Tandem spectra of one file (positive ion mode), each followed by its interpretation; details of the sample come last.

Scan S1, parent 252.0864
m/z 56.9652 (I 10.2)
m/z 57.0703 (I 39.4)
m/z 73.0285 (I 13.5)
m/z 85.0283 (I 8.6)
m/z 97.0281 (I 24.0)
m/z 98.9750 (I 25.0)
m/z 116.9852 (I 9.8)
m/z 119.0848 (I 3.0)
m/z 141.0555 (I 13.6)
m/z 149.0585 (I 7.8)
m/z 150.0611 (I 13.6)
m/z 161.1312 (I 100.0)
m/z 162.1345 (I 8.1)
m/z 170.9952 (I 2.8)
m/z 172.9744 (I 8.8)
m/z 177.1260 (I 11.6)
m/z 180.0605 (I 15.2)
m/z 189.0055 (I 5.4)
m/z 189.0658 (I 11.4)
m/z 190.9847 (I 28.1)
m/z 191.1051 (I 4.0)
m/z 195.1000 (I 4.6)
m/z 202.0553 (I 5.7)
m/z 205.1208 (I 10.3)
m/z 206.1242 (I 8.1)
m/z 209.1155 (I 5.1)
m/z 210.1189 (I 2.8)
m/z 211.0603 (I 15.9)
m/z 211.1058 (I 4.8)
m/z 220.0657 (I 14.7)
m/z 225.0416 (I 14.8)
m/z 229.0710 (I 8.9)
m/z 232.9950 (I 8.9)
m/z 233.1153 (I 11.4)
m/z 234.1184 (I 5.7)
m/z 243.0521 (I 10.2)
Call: Fragments with one fitting formula: 97.0281 C5H5O2+, 85.0283 C4H5O2+, 73.0285 C3H5O2+, 57.0703 C4H9+. No formula scored well. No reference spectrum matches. Collision energy 25.

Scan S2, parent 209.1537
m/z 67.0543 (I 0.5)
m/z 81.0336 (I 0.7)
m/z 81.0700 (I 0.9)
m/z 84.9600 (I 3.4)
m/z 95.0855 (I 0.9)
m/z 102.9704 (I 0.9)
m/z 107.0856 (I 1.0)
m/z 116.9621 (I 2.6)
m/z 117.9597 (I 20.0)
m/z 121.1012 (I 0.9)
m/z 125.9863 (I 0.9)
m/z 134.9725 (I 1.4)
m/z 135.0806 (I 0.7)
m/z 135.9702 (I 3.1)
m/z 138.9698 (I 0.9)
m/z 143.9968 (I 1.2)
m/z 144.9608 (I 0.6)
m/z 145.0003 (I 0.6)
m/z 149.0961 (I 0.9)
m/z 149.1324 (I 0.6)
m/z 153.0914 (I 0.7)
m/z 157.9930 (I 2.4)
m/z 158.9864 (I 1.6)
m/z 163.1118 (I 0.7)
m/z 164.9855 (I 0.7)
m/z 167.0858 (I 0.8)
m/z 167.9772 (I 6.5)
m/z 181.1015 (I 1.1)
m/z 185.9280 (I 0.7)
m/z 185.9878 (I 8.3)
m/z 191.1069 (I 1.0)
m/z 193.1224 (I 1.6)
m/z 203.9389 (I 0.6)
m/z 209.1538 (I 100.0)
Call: Tentative composition C13H21O2+. This spectrum alone may not be enough to confirm it. Collision energy 20.

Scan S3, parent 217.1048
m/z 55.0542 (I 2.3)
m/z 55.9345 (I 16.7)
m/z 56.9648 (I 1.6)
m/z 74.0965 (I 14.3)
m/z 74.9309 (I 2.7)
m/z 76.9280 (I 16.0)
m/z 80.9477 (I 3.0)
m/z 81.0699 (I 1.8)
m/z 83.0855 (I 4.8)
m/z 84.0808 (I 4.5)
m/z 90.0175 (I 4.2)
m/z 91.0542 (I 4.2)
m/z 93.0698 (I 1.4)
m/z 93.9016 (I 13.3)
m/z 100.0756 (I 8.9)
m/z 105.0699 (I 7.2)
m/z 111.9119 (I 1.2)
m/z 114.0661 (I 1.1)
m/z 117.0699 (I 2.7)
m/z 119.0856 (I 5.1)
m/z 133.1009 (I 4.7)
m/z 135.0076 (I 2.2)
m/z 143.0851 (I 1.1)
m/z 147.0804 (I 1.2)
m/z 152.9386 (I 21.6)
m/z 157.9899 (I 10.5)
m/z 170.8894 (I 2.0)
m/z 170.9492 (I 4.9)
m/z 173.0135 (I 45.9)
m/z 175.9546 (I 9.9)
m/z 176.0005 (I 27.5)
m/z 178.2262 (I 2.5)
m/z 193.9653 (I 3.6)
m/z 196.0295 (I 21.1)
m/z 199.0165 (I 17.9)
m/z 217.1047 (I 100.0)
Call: Fragments with one fitting formula: 119.0856 C9H11+, 117.0699 C9H9+, 105.0699 C8H9+, 100.0756 C5H10NO+, 91.0542 C7H7+, 84.0808 C5H10N+, 74.0965 C4H12N+, 55.0542 C4H7+. No formula scored well. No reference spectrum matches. Collision energy 40.

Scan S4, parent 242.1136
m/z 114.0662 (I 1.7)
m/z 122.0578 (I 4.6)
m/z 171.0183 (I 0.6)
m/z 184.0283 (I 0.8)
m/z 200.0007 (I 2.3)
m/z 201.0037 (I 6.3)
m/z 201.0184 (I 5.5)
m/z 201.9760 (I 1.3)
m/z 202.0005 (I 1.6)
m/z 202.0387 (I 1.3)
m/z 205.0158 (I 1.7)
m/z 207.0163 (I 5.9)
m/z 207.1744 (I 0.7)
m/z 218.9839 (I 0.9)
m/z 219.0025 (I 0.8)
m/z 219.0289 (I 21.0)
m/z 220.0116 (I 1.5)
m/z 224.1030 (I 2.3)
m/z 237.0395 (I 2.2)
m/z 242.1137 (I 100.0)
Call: Precursor loses H2O to 224.1030. Fragments with one fitting formula: 114.0662 C4H8N3O+. No formula scored well. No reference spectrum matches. Collision energy 10.

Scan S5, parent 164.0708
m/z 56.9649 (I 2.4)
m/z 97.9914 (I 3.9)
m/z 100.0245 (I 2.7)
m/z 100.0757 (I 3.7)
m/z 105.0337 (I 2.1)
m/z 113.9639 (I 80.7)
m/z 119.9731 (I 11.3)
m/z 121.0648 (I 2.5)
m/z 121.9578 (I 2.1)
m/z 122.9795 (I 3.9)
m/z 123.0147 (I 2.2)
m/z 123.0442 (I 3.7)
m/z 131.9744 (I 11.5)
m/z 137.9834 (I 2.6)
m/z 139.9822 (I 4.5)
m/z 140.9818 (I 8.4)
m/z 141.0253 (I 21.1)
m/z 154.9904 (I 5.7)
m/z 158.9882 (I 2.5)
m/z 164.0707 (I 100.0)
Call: Tentative composition C9H10NO2+. A better scan would help confirm this. Collision energy 10.

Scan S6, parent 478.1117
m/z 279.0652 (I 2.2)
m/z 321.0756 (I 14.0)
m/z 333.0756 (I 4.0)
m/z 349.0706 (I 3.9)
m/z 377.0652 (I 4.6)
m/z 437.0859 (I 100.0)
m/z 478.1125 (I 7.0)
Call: Ranked ion formulas (unconfirmed): C23H21NNaO9+, score 0.67. The first would be C23H21NO9 as [M+Na]+. If C23H21NNaO9+: main product ions: 437.0859 C21H18NaO9+, 377.0652 C21H13O7+, 333.0756 C20H13O5+, 321.0756 C19H13O5+. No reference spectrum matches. Collision energy 10.

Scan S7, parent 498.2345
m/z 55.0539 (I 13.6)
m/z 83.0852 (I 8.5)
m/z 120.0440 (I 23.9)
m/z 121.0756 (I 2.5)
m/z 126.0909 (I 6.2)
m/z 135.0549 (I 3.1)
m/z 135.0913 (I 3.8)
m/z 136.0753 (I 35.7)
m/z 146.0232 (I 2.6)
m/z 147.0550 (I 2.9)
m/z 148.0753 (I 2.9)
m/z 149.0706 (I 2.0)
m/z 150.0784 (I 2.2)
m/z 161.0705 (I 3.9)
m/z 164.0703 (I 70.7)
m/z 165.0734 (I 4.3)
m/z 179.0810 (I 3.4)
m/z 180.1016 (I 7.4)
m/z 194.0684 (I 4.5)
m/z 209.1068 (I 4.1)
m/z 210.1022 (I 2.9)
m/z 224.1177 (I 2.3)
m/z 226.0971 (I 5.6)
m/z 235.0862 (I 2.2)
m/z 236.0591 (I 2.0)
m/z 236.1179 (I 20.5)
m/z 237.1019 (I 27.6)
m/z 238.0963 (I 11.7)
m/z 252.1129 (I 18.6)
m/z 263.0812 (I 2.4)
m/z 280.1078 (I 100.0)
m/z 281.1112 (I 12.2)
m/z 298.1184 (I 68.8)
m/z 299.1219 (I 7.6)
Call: Fragments with one fitting formula: 83.0852 C6H11+, 55.0539 C4H7+. No formula scored well. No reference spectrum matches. Collision energy 50.

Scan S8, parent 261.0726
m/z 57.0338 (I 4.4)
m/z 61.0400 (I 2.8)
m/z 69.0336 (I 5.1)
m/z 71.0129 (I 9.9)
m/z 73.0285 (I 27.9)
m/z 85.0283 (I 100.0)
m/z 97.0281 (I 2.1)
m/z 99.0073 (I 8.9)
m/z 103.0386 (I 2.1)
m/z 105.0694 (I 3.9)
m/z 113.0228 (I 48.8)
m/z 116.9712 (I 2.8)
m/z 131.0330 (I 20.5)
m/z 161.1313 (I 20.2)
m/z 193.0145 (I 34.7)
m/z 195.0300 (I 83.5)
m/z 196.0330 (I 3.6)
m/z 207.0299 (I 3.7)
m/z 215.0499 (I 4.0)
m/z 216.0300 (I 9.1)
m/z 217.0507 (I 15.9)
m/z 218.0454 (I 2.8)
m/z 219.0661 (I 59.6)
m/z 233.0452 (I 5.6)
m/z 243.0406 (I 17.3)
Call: Fragments with one fitting formula: 85.0283 C4H5O2+, 73.0285 C3H5O2+, 71.0129 C3H3O2+, 69.0336 C4H5O+. No formula scored well. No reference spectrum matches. Collision energy 40.

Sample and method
Organism listed for the study: Homo sapiens
Dataset: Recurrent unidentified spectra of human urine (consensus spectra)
